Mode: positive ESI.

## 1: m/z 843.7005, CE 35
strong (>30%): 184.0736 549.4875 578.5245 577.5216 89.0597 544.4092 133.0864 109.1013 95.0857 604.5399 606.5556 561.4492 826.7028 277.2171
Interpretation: Small ions: 133.0864 C6H13O3+, 109.1013 C8H13+, 95.0857 C7H11+, 89.0597 C4H9O2+. Commonly read as 133.0864 (polyethylene glycol unit), 89.0597 (polyethylene glycol unit), though other structures fit. Formula: undetermined. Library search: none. The spectrum may be mixed. Retention 9.7 min.

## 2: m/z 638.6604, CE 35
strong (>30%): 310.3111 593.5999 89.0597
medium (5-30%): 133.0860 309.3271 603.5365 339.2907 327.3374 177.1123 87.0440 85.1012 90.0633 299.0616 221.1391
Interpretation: Neutral losses: C2H7N to 593.5999. Small ions: 133.0860 C6H13O3+, 89.0597 C4H9O2+, 87.0440 C4H7O2+, 85.1012 C6H13+. Commonly read as 133.0860 (polyethylene glycol unit), 89.0597 (polyethylene glycol unit), though other structures fit. Formula: undetermined. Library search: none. The spectrum may be mixed. Retention 9.6 min.

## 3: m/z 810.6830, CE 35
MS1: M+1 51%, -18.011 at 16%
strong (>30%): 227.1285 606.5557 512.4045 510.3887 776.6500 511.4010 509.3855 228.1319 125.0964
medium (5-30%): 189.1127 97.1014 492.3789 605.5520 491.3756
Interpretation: Ion C48H92NO8+, likely [M+NH4]+ of C48H88O8; structure open. Class: Glycerolipids. Retention 9.7 min.
Fragment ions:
- 97.1014 = C7H13+
- 125.0964 = C8H13O+
- 189.1127 = C9H17O4+
- 227.1285 = C12H19O4+
- 509.3855 = C30H53O6+
- 511.4010 = C30H55O6+
- 605.5520 = C39H73O4+
- 776.6500 = C48H88O7+•

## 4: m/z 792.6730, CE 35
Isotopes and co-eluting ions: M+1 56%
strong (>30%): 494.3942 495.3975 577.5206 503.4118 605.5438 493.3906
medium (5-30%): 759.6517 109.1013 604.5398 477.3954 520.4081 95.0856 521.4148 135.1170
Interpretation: Best ion formula, uncertain: C48H90NO7+. Retention 9.6 min.

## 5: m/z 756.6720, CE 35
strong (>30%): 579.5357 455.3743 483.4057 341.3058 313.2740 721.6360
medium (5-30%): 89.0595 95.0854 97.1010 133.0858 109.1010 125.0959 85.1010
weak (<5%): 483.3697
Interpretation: Best ion formula, uncertain: C45H90NO7+. The spectrum may be mixed. Retention 9.6 min.
Fragment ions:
- 85.1010 = C6H13+
- 95.0854 = C7H11+
- 97.1010 = C7H13+
- 109.1010 = C8H13+
- 125.0959 = C8H13O+
- 313.2740 = C19H37O3+
- 341.3058 = C21H41O3+
- 455.3743 = C27H51O5+
- 483.4057 = C29H55O5+
- 579.5357 = C37H71O4+
- 721.6360 = C45H85O6+

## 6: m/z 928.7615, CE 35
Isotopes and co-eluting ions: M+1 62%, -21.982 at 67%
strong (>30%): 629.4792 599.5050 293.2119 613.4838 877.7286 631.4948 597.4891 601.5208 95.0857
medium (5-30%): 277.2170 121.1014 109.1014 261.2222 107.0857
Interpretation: Ion C57H102NO8+, likely [M+NH4]+ of C57H98O8; structure open. Class: Glycerolipids. Retention 9.7 min.
Fragment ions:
- 95.0857 = C7H11+
- 107.0857 = C8H11+
- 109.1014 = C8H13+
- 261.2222 = C18H29O+
- 277.2170 = C18H29O2+
- 293.2119 = C18H29O3+
- 597.4891 = C39H65O4+
- 599.5050 = C39H67O4+
- 601.5208 = C39H69O4+
- 613.4838 = C39H65O5+
- 629.4792 = C39H65O6+
- 631.4948 = C39H67O6+

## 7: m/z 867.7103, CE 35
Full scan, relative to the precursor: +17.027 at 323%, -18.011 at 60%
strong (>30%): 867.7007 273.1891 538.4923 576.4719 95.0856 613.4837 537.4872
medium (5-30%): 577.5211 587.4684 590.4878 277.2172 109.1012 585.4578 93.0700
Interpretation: Small ions: 109.1012 C8H13+, 95.0856 C7H11+, 93.0700 C7H9+. Formula: undetermined. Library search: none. Retention 9.7 min.

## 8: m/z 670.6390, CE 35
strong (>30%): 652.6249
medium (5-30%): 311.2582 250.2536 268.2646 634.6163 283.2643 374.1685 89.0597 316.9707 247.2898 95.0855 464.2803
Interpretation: Likely the lipid Cer 41:0;O4 (C41H83NO5, [M+H]+). A better scan would help confirm this. Retention 9.6 min.
Fragment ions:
- 95.0855 = C7H11+
- 250.2536 = C17H32N+
- 268.2646 = C17H34NO+
- 283.2643 = C18H35O2+
- 311.2582 = C19H35O3+
- 634.6163 = C41H80NO3+
- 652.6249 = C41H82NO4+

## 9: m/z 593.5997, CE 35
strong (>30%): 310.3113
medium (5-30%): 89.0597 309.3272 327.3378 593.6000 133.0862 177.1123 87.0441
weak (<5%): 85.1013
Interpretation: Tentatively CCCCCCCCCCCCCCCCCC(=O)NCCNC(=O)CCCCCCCCCCCCCCCCC or a related isomer (C38H76N2O2, [M+H]+). Class: Fatty Acyls. The spectrum may be mixed. Retention 9.6 min.
Candidates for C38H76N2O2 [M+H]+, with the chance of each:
- CCCCCCCCCCCCCCCCCC(=O)NCCNC(=O)CCCCCCCCCCCCCCCCC 64%
- none of these 36%
Fragment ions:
- 87.0441 = C4H7O2+
- 309.3272 = C20H41N2+
- 310.3113 = C20H40NO+
- 327.3378 = C20H43N2O+
- 593.6000 = C38H77N2O2+ precursor

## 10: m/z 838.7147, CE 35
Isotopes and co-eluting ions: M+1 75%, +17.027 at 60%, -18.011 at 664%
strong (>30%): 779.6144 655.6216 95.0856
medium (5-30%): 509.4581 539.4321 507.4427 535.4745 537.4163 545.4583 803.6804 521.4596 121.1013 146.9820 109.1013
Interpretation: Ion formula C50H96NO8+; adduct and structure open. Class: Sphingolipids. A better scan would help confirm this. Retention 9.6 min.
Fragment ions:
- 95.0856 = C7H11+
- 109.1013 = C8H13+
- 507.4427 = C32H59O4+
- 509.4581 = C32H61O4+
- 535.4745 = C34H63O4+
- 537.4163 = C32H57O6+
- 539.4321 = C32H59O6+
- 655.6216 = C41H83O5+

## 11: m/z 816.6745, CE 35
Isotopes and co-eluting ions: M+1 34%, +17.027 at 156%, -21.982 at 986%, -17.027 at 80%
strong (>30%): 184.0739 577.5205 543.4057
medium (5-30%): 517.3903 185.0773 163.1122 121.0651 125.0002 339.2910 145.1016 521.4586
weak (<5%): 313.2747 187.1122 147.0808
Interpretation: Small ions: 163.1122 C11H15O+, 145.1016 C11H13+, 121.0651 C8H9O+. Formula: undetermined. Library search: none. Retention 9.6 min.

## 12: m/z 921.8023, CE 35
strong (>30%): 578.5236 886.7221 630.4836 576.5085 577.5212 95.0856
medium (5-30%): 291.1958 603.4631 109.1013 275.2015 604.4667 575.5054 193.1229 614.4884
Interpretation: Small ions: 109.1013 C8H13+, 95.0856 C7H11+. Formula: undetermined. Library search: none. Retention 9.7 min.

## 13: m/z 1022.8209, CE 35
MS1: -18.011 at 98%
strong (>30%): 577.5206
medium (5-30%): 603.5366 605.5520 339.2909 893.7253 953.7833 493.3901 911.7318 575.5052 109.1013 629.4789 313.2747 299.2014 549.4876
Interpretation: Best ion formula, uncertain: C67H108NO6+. Retention 9.6 min.
Fragment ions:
- 109.1013 = C8H13+
- 299.2014 = C20H27O2+
- 313.2747 = C19H37O3+
- 339.2909 = C21H39O3+
- 493.3901 = C30H53O5+
- 575.5052 = C37H67O4+
- 577.5206 = C37H69O4+
- 603.5366 = C39H71O4+
- 605.5520 = C39H73O4+
- 629.4789 = C39H65O6+
- 893.7253 = C60H95NO4+•
- 911.7318 = C64H95O3+
- 953.7833 = C63H103NO5+•

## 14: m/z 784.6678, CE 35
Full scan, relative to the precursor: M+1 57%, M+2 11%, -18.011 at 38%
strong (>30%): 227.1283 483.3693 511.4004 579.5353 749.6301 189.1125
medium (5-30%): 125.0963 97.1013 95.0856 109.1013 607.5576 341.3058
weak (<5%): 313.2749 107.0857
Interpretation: Best ion formula, uncertain: C46H90NO8+. Retention 9.7 min.
Fragment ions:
- 95.0856 = C7H11+
- 97.1013 = C7H13+
- 107.0857 = C8H11+
- 109.1013 = C8H13+
- 125.0963 = C8H13O+
- 189.1125 = C9H17O4+
- 227.1283 = C12H19O4+
- 313.2749 = C19H37O3+
- 341.3058 = C21H41O3+
- 483.3693 = C28H51O6+
- 511.4004 = C30H55O6+
- 579.5353 = C37H71O4+
- 749.6301 = C46H85O7+

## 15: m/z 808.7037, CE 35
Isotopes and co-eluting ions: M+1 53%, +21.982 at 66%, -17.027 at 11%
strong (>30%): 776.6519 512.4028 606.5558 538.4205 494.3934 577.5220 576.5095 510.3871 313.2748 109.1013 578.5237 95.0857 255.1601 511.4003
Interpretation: Best ion formula, uncertain: C49H94NO7+. Retention 9.6 min.
Fragment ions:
- 95.0857 = C7H11+
- 109.1013 = C8H13+
- 255.1601 = C14H23O4+
- 313.2748 = C19H37O3+
- 511.4003 = C30H55O6+
- 576.5095 = C37H68O4+•
- 577.5220 = C37H69O4+
- 776.6519 = C48H88O7+•

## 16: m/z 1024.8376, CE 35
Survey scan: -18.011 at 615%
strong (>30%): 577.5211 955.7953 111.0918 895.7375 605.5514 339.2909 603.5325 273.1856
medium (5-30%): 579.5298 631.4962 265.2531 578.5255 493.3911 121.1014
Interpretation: Best ion formula, uncertain: C67H110NO6+. Retention 9.7 min.
Fragment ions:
- 265.2531 = C18H33O+
- 273.1856 = C18H25O2+
- 339.2909 = C21H39O3+
- 577.5211 = C37H69O4+
- 603.5325 = C39H71O4+
- 605.5514 = C39H73O4+
- 955.7953 = C63H105NO5+•

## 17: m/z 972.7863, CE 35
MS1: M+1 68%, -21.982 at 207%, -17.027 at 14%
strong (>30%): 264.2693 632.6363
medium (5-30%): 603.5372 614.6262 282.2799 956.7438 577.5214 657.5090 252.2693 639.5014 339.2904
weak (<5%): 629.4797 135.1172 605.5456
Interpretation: Best ion formula, uncertain: C57H107NNaO9+. This ion alone may not settle the call. Retention 9.6 min.
Fragment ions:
- 252.2693 = C17H34N+
- 264.2693 = C18H34N+
- 282.2799 = C18H36NO+
- 339.2904 = C21H39O3+
- 577.5214 = C37H69O4+
- 603.5372 = C39H71O4+
- 614.6262 = C42H80NO+
- 632.6363 = C42H82NO2+
- 657.5090 = C39H70NaO6+

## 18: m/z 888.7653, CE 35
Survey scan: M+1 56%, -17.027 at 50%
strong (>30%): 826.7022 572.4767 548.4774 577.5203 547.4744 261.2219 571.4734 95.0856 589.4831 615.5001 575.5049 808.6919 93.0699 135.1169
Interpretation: Best ion formula, uncertain: C55H102NO7+. Retention 9.6 min.
Fragment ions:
- 93.0699 = C7H9+
- 95.0856 = C7H11+
- 261.2219 = C18H29O+
- 547.4744 = C35H63O4+
- 571.4734 = C37H63O4+
- 575.5049 = C37H67O4+
- 577.5203 = C37H69O4+
- 589.4831 = C37H65O5+
- 615.5001 = C39H67O5+
- 808.6919 = C53H92O5+•
- 826.7022 = C53H94O6+•

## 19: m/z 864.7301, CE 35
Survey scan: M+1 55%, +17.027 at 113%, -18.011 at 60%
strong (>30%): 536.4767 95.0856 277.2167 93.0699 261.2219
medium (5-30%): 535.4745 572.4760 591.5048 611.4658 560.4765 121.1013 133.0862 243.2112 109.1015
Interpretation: Small ions: 133.0862 C6H13O3+, 109.1015 C8H13+, 95.0856 C7H11+, 93.0699 C7H9+. Commonly read as 133.0862 (polyethylene glycol unit), though other structures fit. Formula: undetermined. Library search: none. Retention 9.7 min.

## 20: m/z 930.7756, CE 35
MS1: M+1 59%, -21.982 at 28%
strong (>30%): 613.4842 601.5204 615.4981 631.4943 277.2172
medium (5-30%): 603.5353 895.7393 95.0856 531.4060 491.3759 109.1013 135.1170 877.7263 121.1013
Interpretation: Best ion formula, uncertain: C57H104NO8+. Retention 9.7 min.
Fragment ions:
- 95.0856 = C7H11+
- 109.1013 = C8H13+
- 277.2172 = C18H29O2+
- 491.3759 = C33H49NO2+•
- 531.4060 = C33H55O5+
- 601.5204 = C39H69O4+
- 603.5353 = C39H71O4+
- 613.4842 = C39H65O5+
- 615.4981 = C39H67O5+
- 631.4943 = C39H67O6+
- 877.7263 = C57H97O6+
- 895.7393 = C57H99O7+

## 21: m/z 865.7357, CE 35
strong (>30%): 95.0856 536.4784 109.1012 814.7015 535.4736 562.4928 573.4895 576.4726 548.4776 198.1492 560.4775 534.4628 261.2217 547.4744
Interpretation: Small ions: 109.1012 C8H13+, 95.0856 C7H11+. Formula: undetermined. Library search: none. The spectrum may be mixed. Retention 9.6 min.

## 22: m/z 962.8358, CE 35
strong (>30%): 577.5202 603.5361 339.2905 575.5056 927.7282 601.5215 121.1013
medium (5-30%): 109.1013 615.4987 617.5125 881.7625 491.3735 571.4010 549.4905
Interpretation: Best ion formula, uncertain: C59H110NO8+. The spectrum may be mixed. Retention 9.6 min.

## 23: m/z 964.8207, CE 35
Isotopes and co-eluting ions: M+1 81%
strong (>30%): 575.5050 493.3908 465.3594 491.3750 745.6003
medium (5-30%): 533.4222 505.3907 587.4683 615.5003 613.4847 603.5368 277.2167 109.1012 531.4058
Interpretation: Small ions: 109.1012 C8H13+. Formula: undetermined. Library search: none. Retention 9.6 min.

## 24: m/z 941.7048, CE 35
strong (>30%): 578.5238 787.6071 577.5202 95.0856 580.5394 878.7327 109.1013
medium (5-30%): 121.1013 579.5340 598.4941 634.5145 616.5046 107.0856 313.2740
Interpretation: Small ions: 109.1013 C8H13+, 107.0856 C8H11+, 95.0856 C7H11+. Formula: undetermined. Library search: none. Retention 9.7 min.

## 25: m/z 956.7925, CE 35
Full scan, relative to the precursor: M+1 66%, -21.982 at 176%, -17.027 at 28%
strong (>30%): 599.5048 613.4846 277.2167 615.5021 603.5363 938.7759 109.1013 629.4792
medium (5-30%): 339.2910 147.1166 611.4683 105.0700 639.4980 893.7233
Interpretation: Ion C59H106NO8+, likely [M+NH4]+ of C59H102O8; structure open. Retention 9.7 min.
Fragment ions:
- 105.0700 = C8H9+
- 109.1013 = C8H13+
- 147.1166 = C11H15+
- 277.2167 = C18H29O2+
- 339.2910 = C21H39O3+
- 599.5048 = C39H67O4+
- 603.5363 = C39H71O4+
- 611.4683 = C39H63O5+
- 613.4846 = C39H65O5+
- 629.4792 = C39H65O6+
- 639.4980 = C41H67O5+
- 893.7233 = C57H97O7+

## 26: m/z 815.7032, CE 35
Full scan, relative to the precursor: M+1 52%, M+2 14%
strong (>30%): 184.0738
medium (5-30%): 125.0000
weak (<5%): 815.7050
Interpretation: Ion C47H96N2O6P+, likely [M+H]+ of C47H95N2O6P; structure open. Class: Sphingolipids. Retention 9.6 min.
Fragment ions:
- 125.0000 = C2H6O4P+
- 184.0738 = C5H15NO4P+
- 815.7050 = C47H96N2O6P+ precursor

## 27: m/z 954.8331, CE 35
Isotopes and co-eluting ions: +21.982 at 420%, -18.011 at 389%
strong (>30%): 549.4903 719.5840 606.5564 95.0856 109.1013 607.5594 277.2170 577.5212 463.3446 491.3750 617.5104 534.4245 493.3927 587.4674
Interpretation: Small ions: 109.1013 C8H13+, 95.0856 C7H11+. Formula: undetermined. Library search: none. Retention 9.7 min.

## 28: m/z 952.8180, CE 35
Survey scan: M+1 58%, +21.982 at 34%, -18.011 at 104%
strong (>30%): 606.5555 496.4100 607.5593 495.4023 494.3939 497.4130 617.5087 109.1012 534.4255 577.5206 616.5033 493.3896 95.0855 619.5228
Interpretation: Small ions: 109.1012 C8H13+, 95.0855 C7H11+. Formula: undetermined. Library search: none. Retention 9.7 min.

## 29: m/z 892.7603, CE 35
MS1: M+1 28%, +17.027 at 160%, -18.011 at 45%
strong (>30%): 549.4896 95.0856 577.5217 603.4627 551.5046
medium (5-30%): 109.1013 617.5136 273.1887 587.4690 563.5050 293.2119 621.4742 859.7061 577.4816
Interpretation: Small ions: 109.1013 C8H13+, 95.0856 C7H11+. Formula: undetermined. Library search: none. Retention 9.7 min.

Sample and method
Sample origin: Homo sapiens
Acquired on: Obitrap ID-X Tribrid
Run details: decomposition stage: Fresh; material: tibial bone; time: 2-10 days (fresh, pre-placement); clinical group: deceased body donor; method: reversed-phase C18, positive ESI, lipidomics
Study: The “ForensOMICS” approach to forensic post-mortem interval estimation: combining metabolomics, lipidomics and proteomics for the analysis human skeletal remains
